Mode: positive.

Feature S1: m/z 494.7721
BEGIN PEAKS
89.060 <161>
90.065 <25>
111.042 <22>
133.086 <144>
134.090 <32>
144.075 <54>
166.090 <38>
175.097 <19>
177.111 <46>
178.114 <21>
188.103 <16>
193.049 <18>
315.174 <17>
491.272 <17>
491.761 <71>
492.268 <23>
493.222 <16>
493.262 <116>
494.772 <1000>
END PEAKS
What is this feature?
Small ions: 133.086 C6H13O3+, 89.060 C4H9O2+. Possible markers: 133.086 (polyethylene glycol unit), 89.060 (polyethylene glycol unit). No formula scored well. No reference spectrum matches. Retention time: 4.0 min.

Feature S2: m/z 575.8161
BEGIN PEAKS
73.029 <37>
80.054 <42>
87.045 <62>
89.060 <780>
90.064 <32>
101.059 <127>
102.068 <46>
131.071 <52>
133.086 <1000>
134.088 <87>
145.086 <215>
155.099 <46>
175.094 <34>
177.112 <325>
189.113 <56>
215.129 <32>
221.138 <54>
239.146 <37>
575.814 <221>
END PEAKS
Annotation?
Small ions: 145.086 C7H13O3+, 133.086 C6H13O3+, 89.060 C4H9O2+. Possible markers: 133.086 (polyethylene glycol unit), 89.060 (polyethylene glycol unit). No formula scored well. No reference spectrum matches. Retention time: 4.0 min.

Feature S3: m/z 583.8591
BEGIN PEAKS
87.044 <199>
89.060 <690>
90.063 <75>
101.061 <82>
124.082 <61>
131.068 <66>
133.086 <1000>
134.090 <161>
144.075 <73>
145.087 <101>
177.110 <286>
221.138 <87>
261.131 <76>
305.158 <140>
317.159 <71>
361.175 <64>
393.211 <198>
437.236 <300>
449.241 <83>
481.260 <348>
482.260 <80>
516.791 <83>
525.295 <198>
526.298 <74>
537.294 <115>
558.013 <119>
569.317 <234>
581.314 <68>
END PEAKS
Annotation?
Small ions: 133.086 C6H13O3+, 89.060 C4H9O2+, 87.044 C4H7O2+. Possible markers: 133.086 (polyethylene glycol unit), 89.060 (polyethylene glycol unit). No formula scored well. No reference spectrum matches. Retention time: 4.1 min.

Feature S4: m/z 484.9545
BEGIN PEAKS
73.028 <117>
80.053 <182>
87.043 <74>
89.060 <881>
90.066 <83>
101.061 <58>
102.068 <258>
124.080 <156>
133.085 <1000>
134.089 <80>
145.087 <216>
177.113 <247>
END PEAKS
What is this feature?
Small ions: 89.060 C4H9O2+, 73.028 C3H5O2+. Possible markers: 89.060 (polyethylene glycol unit). No formula scored well. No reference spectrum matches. Retention time: 4.3 min.

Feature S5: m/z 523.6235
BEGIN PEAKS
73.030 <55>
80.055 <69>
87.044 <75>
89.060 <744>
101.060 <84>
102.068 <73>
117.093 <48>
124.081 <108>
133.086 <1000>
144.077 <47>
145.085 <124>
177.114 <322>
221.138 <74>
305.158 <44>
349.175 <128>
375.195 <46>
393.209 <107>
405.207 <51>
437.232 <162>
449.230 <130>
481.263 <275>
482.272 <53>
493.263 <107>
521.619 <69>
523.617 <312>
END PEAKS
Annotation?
Small ions: 133.086 C6H13O3+, 89.060 C4H9O2+, 87.044 C4H7O2+. Possible markers: 133.086 (polyethylene glycol unit), 89.060 (polyethylene glycol unit). No formula scored well. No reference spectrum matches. Retention time: 4.3 min.

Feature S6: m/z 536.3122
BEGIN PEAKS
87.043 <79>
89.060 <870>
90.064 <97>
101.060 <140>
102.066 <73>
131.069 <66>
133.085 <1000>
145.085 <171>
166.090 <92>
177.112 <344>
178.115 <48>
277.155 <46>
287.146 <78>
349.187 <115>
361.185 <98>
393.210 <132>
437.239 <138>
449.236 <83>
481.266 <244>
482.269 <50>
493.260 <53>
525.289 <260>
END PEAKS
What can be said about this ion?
Small ions: 101.060 C5H9O2+, 89.060 C4H9O2+. Possible markers: 89.060 (polyethylene glycol unit). No formula scored well. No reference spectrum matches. Retention time: 4.4 min.

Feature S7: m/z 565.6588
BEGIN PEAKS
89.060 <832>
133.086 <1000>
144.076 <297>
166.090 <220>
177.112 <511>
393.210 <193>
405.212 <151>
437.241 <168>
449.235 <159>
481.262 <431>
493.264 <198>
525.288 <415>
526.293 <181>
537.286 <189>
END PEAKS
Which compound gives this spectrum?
Small ions: 144.076 C5H10N3O2+, 133.086 C6H13O3+, 89.060 C4H9O2+. Possible markers: 133.086 (polyethylene glycol unit), 89.060 (polyethylene glycol unit). No formula scored well. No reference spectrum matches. Retention time: 4.4 min.

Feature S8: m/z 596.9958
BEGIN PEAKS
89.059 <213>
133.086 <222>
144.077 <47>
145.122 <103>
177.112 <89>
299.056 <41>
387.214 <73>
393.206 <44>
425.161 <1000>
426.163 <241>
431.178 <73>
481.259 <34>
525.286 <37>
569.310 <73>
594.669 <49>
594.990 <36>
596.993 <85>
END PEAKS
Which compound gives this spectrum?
Small ions: 145.122 C8H17O2+, 133.086 C6H13O3+, 89.059 C4H9O2+. Possible markers: 133.086 (polyethylene glycol unit), 89.059 (polyethylene glycol unit). No formula scored well. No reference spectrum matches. Retention time: 4.4 min.

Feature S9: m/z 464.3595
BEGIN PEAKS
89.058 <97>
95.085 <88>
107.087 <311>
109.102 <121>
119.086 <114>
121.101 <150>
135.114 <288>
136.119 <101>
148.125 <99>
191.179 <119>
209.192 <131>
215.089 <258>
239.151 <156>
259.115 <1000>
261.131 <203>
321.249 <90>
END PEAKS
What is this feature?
Small ions: 121.101 C9H13+, 119.086 C9H11+, 109.102 C8H13+, 95.085 C7H11+. No formula scored well. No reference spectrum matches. Retention time: 5.9 min.

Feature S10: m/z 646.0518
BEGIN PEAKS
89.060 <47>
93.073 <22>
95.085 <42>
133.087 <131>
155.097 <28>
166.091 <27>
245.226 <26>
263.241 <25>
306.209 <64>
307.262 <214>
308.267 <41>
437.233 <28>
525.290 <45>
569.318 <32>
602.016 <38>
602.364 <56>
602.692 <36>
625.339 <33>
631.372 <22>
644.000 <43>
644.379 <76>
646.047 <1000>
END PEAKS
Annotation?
Small ions: 95.085 C7H11+, 89.060 C4H9O2+. Possible markers: 89.060 (polyethylene glycol unit). No formula scored well. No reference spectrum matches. Retention time: 6.6 min.

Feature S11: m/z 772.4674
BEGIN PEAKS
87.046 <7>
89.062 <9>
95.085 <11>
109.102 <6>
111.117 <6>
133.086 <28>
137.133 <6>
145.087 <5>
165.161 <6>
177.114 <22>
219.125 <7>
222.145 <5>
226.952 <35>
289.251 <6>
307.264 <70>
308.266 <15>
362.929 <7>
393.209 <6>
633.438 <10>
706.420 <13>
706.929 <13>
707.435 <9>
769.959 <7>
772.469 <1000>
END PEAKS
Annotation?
Small ions: 133.086 C6H13O3+, 111.117 C8H15+. Possible markers: 133.086 (polyethylene glycol unit). No formula scored well. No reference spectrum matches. Retention time: 7.5 min.

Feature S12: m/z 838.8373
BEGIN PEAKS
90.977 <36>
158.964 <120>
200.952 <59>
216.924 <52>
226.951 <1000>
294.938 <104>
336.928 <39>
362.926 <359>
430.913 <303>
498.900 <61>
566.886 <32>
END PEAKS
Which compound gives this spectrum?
Probably not a sample metabolite as such: salt cluster ion, C12H8O20F6Na11+. Retention time: 12.0 min.

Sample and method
Source given for the study: Marine Sediment
Mass spectrometer: impact
This injection: material: marine reef sediment; method: C18 RP-UHPLC, positive mode, Bruker maXis Impact; extract: 50% methanol
Dataset: SEED Sediment Samples Dec 2018
